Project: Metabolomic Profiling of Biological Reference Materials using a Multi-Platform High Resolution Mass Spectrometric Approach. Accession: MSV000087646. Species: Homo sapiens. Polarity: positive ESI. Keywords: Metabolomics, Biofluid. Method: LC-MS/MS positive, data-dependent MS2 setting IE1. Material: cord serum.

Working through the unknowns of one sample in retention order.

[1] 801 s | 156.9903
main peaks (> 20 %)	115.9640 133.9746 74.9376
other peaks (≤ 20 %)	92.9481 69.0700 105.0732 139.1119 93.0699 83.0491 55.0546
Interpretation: Likely inorganic or metal-containing ion.

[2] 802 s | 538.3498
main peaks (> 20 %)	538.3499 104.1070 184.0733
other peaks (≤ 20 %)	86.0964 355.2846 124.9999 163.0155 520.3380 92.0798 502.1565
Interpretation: Probably LPC 18:1;O, C26H52NO8P, as [M+H]+.
Fragment ions: 86.0964: C5H12N+; 104.1070: C5H14NO+; 124.9999: C2H6O4P+; 163.0155: C5H8O4P+; 184.0733: C5H15NO4P+; 355.2846: C21H39O4+; 520.3380: C26H51NO7P+ (H2O lost); 538.3499: C26H53NO8P+ (precursor)

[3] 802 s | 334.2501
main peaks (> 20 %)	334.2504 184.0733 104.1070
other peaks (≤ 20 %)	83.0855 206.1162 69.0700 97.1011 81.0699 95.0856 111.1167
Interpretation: Low-mass fragments fit 111.1167 C8H15+, 104.1070 C5H14NO+, 97.1011 C7H13+, 95.0856 C7H11+, 83.0855 C6H11+, 81.0699 C6H9+, 69.0700 C5H9+. Commonly read as 104.1070 (choline), though other structures fit. Formula: undetermined. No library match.

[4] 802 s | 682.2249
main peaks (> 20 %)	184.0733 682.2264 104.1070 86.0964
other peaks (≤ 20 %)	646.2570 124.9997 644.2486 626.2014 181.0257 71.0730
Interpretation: Low-mass fragments fit 104.1070 C5H14NO+, 86.0964 C5H12N+. Commonly read as 104.1070 (choline), though other structures fit. Ranked ion formulas (unconfirmed): C36H37NNaO11+ 0.33. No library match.

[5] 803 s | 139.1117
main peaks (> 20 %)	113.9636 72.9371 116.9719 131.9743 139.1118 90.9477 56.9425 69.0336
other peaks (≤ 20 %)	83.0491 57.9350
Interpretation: Best ion formula, uncertain: C9H15O+. Some main peaks are unassigned, so the spectrum may be mixed.

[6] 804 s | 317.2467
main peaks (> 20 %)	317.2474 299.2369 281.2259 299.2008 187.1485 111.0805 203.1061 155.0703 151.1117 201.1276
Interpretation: C21H33O2+; most likely C21H32O2 as [M+H]+. No structure assigned.
Fragment ions: 111.0805: C7H11O+; 151.1117: C10H15O+; 187.1485: C14H19+; 201.1276: C14H17O+; 203.1061: C13H15O2+; 281.2259: C21H29+ (2 H2O lost); 299.2369: C21H31O+ (H2O lost); 317.2474: C21H33O2+ (precursor)
Structure candidates for C21H32O2 [M+H]+, most likely first: pregnenolone, CC(=O)C1CCC2C3CC=C4CC(O)CCC4(C)C3CCC12C, p=40%; CC12CCC3C(CC=C4CC(O)CCC43C)C1CCC2=CCO, p=7%; CC1(O)CC23CCC4C(CC=C5CC(O)CCC54C)C2CCC13, p=7%; CC=C1C(O)CC2C3CC=C4CC(O)CCC4(C)C3CCC12C (in silico), p=4%; none of these, p=42%

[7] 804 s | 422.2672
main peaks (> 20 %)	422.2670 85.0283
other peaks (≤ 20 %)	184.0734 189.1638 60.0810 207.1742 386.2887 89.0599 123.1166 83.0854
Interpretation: Low-mass fragments fit 123.1166 C9H15+, 89.0599 C4H9O2+, 85.0283 C4H5O2+, 83.0854 C6H11+, 60.0810 C3H10N+. Commonly read as 89.0599 (polyethylene glycol unit), 85.0283 (the acylcarnitine marker), though other structures fit. Ranked ion formulas (unconfirmed): C20H41NO6P+ 0.20. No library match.

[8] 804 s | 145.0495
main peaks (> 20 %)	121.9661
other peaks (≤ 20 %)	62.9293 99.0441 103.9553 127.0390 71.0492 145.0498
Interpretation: Ion formula C6H9O4+; adduct and structure open. Some main peaks are unassigned, so the spectrum may be mixed.

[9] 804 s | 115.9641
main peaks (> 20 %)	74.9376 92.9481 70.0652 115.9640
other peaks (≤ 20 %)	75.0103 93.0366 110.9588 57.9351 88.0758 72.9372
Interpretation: Likely inorganic or metal-containing ion.

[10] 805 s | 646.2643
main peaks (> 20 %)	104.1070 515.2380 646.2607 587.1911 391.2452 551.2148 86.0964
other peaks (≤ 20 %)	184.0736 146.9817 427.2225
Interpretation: Losses from the precursor: C3H9N to 587.1911. Low-mass fragments fit 104.1070 C5H14NO+, 86.0964 C5H12N+. Commonly read as 104.1070 (choline), though other structures fit. Ranked ion formulas (unconfirmed): C33H42N3NaO7P+ 0.25. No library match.

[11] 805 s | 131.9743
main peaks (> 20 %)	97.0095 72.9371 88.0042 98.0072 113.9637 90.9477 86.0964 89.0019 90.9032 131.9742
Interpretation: Probably not a sample metabolite as such: iron adduct ion, FeC2H6NO2+.

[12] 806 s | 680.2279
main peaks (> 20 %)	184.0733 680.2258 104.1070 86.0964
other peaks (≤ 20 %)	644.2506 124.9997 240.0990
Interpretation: Low-mass fragments fit 104.1070 C5H14NO+, 86.0964 C5H12N+. Commonly read as 104.1070 (choline), though other structures fit. Formula: undetermined. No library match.

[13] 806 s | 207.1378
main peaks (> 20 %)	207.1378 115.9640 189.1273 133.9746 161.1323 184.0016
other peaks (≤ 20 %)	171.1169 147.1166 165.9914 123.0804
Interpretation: Ion formula C13H19O2+; adduct and structure open.

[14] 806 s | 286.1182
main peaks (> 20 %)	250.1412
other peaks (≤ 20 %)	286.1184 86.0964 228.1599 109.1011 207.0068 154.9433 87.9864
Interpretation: Best ion formula, uncertain: C12H22ClNNaO3+.
Fragment ions: 86.0964: C5H12N+; 109.1011: C8H13+; 228.1599: C12H22NO3+ (ClNa lost); 250.1412: C12H21NNaO3+ (HCl lost); 286.1184: C12H22ClNNaO3+ (precursor)
Structure candidates for C12H22ClNO3 [M+Na]+, most likely first: methyl 10-chloro-11-nitrosoundecanoate, COC(=O)CCCCCCCCC(Cl)CN=O, p=20%; none of these, p=80%

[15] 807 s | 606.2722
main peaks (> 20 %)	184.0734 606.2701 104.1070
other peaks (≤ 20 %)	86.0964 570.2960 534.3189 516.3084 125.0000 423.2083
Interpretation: Low-mass fragments fit 104.1070 C5H14NO+, 86.0964 C5H12N+. Commonly read as 104.1070 (choline), though other structures fit. Formula: undetermined. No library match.
